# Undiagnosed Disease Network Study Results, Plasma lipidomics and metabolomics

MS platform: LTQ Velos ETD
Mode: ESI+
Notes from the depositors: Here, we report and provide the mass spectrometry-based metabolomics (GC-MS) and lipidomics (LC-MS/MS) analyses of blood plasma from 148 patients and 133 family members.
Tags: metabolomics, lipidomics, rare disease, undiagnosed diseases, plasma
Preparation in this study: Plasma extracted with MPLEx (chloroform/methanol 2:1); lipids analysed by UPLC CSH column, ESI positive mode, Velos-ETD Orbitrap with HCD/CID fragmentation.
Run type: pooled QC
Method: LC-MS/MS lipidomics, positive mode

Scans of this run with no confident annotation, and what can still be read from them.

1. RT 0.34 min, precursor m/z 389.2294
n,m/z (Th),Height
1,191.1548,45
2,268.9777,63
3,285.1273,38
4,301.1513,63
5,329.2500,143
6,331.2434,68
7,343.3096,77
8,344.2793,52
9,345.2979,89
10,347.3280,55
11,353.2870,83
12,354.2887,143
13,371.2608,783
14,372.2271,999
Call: Ion formula probably C21H34NaO5+.

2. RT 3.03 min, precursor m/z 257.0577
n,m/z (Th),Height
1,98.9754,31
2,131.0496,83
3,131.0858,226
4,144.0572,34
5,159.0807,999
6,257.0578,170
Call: Candidate ion formulas, none certain: C11H14O5P+ 0.57; C12H14ClO4+ 0.30; C13H14KO3+ 0.13. The first would be C11H13O5P as [M+H]+. Under C11H14O5P+: assigned ions: 159.0807 C11H11O+, 131.0858 C10H11+, 131.0496 C9H7O+. Precursor loses H3PO4 to 159.0807.

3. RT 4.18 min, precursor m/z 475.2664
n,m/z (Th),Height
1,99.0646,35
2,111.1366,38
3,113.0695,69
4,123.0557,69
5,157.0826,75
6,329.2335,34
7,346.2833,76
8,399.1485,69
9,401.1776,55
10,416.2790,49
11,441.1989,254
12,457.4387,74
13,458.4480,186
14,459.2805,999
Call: Ion formula probably C25H40NaO7+. Much of the strong signal is not assigned to this ion.

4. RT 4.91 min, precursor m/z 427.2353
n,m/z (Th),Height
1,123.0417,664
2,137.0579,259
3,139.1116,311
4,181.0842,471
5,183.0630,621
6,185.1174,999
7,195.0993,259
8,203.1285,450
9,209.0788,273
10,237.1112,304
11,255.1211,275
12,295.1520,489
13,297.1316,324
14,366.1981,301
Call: Unknown.

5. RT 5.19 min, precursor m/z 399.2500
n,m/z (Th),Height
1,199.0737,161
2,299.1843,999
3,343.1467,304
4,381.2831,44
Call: The ion is C18H40O7P+. This scan alone may not settle the call.

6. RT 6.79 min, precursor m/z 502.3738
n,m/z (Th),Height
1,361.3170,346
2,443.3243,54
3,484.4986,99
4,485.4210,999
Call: The ion is C27H52NO7+. This scan alone may not settle the call.

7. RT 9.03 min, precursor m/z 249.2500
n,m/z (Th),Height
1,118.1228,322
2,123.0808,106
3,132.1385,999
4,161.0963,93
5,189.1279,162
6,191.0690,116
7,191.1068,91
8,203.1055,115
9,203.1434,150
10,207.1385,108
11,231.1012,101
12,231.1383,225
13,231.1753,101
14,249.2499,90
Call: No annotation.

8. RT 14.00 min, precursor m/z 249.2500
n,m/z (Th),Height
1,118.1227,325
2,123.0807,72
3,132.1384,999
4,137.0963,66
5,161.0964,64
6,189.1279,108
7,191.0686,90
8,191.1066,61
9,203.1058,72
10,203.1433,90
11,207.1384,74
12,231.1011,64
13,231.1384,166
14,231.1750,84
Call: Unassigned.
